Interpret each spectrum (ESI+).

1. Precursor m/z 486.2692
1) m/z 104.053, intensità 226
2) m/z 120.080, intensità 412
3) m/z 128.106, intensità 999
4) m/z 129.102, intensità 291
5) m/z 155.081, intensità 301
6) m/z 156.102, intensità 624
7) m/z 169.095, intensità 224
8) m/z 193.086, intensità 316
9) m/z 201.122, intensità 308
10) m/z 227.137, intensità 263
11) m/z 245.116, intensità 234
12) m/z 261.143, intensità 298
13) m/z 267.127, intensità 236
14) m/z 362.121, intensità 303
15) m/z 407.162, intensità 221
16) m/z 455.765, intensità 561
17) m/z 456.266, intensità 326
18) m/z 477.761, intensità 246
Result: Not annotated. Eluted at 220 s.

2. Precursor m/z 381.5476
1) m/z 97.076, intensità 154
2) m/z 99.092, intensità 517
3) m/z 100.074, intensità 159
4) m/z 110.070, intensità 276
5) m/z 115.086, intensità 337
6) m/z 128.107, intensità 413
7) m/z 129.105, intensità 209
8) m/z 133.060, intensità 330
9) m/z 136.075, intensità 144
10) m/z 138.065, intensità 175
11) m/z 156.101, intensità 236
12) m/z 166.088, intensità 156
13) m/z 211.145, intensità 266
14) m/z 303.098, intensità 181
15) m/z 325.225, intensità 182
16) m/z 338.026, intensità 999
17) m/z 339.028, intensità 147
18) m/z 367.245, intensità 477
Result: By mass alone: 115.086 C5H11N2O+, 99.092 C5H11N2+, 97.076 C5H9N2+. Eluted at 221 s.

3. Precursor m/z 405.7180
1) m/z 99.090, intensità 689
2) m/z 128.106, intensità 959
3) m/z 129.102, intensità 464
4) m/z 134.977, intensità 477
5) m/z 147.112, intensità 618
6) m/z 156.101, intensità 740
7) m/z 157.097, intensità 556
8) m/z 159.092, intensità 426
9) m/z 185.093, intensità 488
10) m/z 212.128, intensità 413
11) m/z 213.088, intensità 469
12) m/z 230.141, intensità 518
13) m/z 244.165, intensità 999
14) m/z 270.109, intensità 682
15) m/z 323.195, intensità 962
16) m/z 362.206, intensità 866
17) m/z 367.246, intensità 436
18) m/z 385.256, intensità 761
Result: By mass alone: 99.090 C5H11N2+. Eluted at 222 s.

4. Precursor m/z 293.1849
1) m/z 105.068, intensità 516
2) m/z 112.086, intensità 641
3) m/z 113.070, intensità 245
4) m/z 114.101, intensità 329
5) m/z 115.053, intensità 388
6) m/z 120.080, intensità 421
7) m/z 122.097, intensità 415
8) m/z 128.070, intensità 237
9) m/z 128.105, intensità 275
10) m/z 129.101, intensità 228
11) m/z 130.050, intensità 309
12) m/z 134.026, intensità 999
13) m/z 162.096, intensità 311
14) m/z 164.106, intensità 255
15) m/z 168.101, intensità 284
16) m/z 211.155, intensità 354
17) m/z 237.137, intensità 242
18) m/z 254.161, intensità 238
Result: By mass alone: 122.097 C8H12N+. Eluted at 224 s.

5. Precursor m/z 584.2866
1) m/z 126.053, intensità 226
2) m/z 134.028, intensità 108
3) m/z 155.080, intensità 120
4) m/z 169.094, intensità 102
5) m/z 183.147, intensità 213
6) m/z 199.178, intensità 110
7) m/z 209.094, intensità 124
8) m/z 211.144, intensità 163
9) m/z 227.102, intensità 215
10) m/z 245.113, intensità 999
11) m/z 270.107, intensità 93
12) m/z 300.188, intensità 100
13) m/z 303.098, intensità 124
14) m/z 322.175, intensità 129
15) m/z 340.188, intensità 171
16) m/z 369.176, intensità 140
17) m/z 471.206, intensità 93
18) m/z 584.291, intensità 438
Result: C26H42N5O10+; most likely C26H41N5O10 as [M+H]+. No structure assigned. This scan alone may not settle the call. Confidence 0.90. Eluted at 225 s.
Fragment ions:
m/z 126.053 C6H8NO2+
m/z 155.080 C7H11N2O2+
m/z 183.147 C10H19N2O+
m/z 199.178 C11H23N2O+
m/z 211.144 C11H19N2O2+
m/z 227.102 C10H15N2O4+
m/z 270.107 C11H16N3O5+
m/z 322.175 C16H24N3O4+
m/z 584.291 C26H42N5O10+ precursor
Ranked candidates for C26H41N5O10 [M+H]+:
CCC(C)C(N)C(=O)N1CCCC1C(=O)NC(CCC(=O)O)C(=O)N1CCCC1C(=O)NC(CCC(=O)O)C(=O)O (in silico): 8%
CC(C)CC(N)C(=O)N1CCCC1C(=O)NC(CCC(=O)O)C(=O)N1CCCC1C(=O)NC(CCC(=O)O)C(=O)O (in silico): 3%
other: 89%

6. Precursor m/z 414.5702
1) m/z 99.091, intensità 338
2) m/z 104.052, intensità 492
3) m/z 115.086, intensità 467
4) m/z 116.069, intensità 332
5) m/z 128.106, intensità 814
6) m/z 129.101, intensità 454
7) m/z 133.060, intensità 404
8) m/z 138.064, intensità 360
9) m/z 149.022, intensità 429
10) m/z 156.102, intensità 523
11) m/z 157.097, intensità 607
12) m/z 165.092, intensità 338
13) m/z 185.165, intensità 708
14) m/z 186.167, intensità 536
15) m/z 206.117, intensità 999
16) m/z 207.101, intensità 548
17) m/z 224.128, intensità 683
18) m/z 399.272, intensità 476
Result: By mass alone: 116.069 C5H10NO2+, 115.086 C5H11N2O+, 99.091 C5H11N2+. Eluted at 226 s.

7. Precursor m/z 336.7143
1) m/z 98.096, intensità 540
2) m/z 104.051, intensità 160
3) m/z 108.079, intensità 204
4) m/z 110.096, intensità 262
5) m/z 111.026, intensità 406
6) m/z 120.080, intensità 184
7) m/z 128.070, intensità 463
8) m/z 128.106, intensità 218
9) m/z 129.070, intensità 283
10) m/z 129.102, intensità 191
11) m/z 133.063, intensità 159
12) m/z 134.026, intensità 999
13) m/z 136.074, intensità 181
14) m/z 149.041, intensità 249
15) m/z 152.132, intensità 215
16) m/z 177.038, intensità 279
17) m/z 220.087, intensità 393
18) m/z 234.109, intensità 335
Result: By mass alone: 98.096 C6H12N+. Eluted at 238 s.

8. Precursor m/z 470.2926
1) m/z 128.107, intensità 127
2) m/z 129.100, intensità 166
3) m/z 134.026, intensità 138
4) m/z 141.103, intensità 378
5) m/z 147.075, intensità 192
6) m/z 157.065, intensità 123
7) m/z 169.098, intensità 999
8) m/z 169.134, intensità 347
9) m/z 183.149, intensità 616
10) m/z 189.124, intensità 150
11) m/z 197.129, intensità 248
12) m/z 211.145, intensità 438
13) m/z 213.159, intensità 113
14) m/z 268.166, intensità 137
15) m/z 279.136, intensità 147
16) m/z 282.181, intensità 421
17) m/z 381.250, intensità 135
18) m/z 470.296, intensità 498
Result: C22H40N5O6+; most likely C22H39N5O6 as [M+H]+. No structure assigned. Class: Polypeptides. This scan alone may not settle the call. Confidence 0.87. Eluted at 242 s.
Fragment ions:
m/z 128.107 C7H14NO+
m/z 141.103 C7H13N2O+
m/z 147.075 C5H11N2O3+
m/z 157.065 C11H9O+
m/z 169.098 C8H13N2O2+
m/z 169.134 C9H17N2O+
m/z 183.149 C10H19N2O+
m/z 189.124 C8H17N2O3+
m/z 197.129 C10H17N2O2+
m/z 213.159 C11H21N2O2+
m/z 268.166 C13H22N3O3+
m/z 279.136 C19H19O2+
m/z 470.296 C22H40N5O6+ precursor

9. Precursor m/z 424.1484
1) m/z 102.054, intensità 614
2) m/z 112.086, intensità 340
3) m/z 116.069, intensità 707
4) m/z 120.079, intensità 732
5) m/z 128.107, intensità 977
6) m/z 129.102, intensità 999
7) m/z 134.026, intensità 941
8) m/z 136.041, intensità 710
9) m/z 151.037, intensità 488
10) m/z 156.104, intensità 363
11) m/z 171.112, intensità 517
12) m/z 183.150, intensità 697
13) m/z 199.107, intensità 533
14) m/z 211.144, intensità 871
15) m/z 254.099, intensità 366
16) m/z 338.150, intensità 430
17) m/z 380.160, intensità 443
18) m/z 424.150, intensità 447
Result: Losses from the precursor: CO2 to 380.160, C3H2O3 to 338.150. By mass alone: 116.069 C5H10NO2+, 102.054 C4H8NO2+. Eluted at 253 s.

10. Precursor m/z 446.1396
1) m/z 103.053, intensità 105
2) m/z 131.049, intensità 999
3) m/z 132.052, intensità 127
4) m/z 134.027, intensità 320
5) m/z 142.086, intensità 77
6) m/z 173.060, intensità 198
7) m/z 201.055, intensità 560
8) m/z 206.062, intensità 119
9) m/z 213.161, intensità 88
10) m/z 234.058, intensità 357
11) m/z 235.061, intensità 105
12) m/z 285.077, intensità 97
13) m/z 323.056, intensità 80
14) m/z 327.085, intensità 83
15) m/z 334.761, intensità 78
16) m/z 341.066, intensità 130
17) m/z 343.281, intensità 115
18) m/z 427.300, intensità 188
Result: Formula candidates: C26H24NO4S+, score 0.11. Eluted at 297 s.

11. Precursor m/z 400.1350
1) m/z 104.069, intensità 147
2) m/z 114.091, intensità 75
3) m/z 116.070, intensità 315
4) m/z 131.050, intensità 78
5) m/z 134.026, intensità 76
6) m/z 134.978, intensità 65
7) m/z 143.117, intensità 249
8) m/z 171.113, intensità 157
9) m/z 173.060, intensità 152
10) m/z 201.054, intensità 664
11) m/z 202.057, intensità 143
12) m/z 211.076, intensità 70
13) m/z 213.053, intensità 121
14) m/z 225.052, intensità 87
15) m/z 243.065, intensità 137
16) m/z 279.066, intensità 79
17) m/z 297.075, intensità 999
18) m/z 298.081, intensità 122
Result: Formula candidates: C13H26N3O9S+, score 0.10. By mass alone: 116.070 C5H10NO2+, 104.069 C4H10NO2+. Eluted at 306 s.

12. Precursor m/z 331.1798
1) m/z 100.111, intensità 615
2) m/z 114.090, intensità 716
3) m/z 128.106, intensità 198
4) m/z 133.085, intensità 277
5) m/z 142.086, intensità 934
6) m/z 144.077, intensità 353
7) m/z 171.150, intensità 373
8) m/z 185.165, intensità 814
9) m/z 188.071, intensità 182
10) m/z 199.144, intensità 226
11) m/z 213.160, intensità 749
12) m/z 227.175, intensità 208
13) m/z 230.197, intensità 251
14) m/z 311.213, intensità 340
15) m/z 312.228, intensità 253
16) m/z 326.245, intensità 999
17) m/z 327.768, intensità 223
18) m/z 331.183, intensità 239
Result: By mass alone: 171.150 C9H19N2O+, 100.111 C6H14N+. Eluted at 312 s.

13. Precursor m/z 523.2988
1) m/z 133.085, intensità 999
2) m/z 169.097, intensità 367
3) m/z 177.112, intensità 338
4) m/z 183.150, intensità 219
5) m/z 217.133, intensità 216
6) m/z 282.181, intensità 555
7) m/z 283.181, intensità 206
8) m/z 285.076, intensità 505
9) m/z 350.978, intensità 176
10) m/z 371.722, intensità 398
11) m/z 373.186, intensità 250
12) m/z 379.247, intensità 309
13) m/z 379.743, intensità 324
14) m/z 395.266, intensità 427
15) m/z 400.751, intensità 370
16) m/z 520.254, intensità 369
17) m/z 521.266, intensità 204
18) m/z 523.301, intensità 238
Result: Tentative composition C30H44NaO6+. Confidence 0.51. Eluted at 334 s.
Fragment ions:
m/z 285.076 C16H13O5+
m/z 523.301 C30H44NaO6+ precursor

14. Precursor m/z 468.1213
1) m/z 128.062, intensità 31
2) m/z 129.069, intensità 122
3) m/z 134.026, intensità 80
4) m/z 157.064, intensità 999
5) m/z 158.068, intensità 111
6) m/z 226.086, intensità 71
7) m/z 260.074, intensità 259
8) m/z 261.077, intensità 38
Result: Formula candidates: C20H26N3O6S2+, score 0.10. Eluted at 352 s.

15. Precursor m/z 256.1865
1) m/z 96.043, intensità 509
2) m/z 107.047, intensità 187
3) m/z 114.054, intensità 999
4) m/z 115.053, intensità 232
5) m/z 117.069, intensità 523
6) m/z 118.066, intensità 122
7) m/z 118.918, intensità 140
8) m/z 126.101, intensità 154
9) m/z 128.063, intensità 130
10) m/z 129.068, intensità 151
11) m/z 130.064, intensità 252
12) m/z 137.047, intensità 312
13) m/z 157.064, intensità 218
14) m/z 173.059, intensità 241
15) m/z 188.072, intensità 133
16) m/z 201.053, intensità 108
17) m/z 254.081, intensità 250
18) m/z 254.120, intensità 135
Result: Formula candidates: C14H26NO3+, score 0.25. Eluted at 355 s.

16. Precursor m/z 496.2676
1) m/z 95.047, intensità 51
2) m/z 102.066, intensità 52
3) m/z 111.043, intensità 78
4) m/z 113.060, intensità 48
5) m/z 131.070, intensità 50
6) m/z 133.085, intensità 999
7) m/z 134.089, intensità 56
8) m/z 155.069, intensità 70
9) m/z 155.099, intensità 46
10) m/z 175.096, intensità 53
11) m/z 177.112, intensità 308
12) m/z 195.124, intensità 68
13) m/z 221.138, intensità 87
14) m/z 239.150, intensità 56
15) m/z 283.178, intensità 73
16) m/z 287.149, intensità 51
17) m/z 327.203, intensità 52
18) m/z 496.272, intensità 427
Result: Formula candidates: C29H38NO6+, score 0.53. Under C29H38NO6+: fragments: 287.149 C14H23O6+, 175.096 C8H15O4+, 155.069 C8H11O3+, 131.070 C6H11O3+, 113.060 C6H9O2+, 111.043 C6H7O2+, 95.047 C6H7O+. Eluted at 359 s.

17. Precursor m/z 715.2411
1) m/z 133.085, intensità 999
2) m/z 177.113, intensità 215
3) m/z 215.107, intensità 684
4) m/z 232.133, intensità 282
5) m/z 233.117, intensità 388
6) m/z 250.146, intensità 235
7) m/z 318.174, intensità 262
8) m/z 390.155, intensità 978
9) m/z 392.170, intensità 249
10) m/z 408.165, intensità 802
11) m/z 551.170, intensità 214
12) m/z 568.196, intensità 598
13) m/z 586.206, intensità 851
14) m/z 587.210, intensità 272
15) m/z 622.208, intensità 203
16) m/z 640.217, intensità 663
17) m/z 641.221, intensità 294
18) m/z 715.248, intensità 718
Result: Formula candidates: C33H39N4O14+, score 0.13. Losses from the precursor: C5H7NO3 to 586.206. Eluted at 365 s.

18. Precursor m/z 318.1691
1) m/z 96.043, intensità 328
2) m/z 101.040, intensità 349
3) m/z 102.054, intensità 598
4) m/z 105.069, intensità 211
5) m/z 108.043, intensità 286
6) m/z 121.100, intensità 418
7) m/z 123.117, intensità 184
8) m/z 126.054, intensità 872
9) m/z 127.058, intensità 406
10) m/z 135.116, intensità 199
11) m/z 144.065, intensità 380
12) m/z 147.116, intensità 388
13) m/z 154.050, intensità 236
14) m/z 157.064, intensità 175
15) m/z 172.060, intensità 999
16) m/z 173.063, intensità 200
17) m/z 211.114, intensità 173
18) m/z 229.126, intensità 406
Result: Formula candidates: C15H28NO4S+, score 0.52. Top candidate: [M+H]+ of C15H27NO4S. Under C15H28NO4S+: assigned ions: 229.126 C12H21O2S+, 211.114 C12H19OS+, 172.060 C7H10NO4+, 157.064 C11H9O+, 154.050 C7H8NO3+, 147.116 C11H15+, 144.065 C6H10NO3+, 135.116 C10H15+, 126.054 C6H8NO2+, 123.117 C9H15+, 121.100 C9H13+, 108.043 C6H6NO+, 105.069 C8H9+, 102.054 C4H8NO2+, 101.040 C5H9S+, 96.043 C5H6NO+. Eluted at 368 s.

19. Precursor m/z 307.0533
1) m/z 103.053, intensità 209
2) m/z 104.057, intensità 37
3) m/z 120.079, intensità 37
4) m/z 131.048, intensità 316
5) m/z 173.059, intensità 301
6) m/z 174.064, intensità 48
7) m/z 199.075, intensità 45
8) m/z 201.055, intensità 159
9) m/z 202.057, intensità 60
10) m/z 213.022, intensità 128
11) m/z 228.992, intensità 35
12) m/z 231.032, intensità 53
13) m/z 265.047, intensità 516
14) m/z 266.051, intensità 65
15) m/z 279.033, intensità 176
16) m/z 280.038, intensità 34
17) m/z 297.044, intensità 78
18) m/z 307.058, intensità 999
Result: Reads as calcium adduct ion (CaC13H17NO3S+). Confidence 0.53. Eluted at 374 s.

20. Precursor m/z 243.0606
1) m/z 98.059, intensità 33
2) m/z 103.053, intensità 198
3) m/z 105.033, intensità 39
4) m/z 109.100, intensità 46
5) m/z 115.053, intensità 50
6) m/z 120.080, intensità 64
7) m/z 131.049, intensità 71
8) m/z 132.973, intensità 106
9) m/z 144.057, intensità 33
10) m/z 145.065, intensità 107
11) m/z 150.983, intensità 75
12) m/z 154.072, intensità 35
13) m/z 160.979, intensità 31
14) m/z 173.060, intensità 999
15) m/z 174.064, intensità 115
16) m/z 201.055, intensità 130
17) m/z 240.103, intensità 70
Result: Tentative composition C12H12NaO4+. Confidence 0.65. Eluted at 374 s.
Fragment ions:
m/z 103.053 C8H7+
m/z 115.053 C9H7+
m/z 131.049 C9H7O+
m/z 145.065 C10H9O+ (C2H3NaO3 lost)
m/z 173.060 C11H9O2+ (CH3NaO2 lost)
m/z 201.055 C12H9O3+ (H3NaO lost)

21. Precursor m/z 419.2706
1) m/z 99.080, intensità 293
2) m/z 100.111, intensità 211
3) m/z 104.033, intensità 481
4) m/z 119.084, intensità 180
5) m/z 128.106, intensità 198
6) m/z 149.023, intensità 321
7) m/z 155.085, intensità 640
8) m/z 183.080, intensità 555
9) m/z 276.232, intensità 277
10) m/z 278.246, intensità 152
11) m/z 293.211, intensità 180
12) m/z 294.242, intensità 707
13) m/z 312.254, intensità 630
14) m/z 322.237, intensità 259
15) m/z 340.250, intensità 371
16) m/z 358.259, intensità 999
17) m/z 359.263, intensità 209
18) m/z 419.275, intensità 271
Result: Formula candidates: C20H39N2O7+, score 0.12. By mass alone: 104.033 C3H6NO3+, 100.111 C6H14N+. Eluted at 400 s.

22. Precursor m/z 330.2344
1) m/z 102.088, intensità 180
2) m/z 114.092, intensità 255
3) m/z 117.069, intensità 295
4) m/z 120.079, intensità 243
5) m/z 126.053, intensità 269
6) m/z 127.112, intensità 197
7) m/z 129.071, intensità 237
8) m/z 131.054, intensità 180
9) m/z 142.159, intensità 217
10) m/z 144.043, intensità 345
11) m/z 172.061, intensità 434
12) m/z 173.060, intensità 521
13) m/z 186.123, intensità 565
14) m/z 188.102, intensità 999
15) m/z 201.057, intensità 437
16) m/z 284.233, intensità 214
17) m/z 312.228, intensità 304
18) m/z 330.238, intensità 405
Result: By mass alone: 142.159 C9H20N+. Eluted at 402 s.

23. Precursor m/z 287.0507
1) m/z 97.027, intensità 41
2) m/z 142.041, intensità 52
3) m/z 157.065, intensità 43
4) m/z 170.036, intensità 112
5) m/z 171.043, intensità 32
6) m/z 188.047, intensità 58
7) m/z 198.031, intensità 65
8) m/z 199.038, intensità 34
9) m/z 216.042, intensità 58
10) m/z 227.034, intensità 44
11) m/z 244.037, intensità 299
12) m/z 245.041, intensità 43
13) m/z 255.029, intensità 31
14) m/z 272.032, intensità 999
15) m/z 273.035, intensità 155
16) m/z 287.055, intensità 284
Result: Formula candidates: C15H11O6+, score 0.26. Eluted at 410 s.

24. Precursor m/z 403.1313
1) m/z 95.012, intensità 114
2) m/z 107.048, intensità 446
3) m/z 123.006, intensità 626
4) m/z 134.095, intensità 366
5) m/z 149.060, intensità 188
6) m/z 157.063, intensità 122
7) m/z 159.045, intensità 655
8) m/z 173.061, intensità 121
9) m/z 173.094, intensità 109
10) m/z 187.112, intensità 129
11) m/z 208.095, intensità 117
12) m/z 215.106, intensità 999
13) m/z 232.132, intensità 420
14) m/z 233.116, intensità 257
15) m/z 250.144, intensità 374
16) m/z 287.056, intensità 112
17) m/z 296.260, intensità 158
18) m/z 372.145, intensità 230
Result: Formula candidates: C16H23N2O10+, score 0.27. Eluted at 415 s.

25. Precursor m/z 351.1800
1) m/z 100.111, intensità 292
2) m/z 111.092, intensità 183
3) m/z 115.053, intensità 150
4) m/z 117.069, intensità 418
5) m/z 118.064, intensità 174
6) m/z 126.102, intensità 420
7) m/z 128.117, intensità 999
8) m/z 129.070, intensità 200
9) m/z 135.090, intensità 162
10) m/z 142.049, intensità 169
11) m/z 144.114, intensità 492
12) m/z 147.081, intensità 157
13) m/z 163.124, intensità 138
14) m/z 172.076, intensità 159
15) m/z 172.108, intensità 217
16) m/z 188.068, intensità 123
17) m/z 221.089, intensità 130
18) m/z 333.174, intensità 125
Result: By mass alone: 111.092 C6H11N2+, 100.111 C6H14N+. Eluted at 425 s.

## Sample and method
Organism or sample type: Photorhabdus or Xenorhabdus
Acquired on: impact
Preparation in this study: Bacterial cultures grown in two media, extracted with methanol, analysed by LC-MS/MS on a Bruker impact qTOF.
Extract: methanol
Material: bacterial culture extract
Method: Bruker impact qTOF LC-MS/MS
Title: PhotoXeno Thai screen
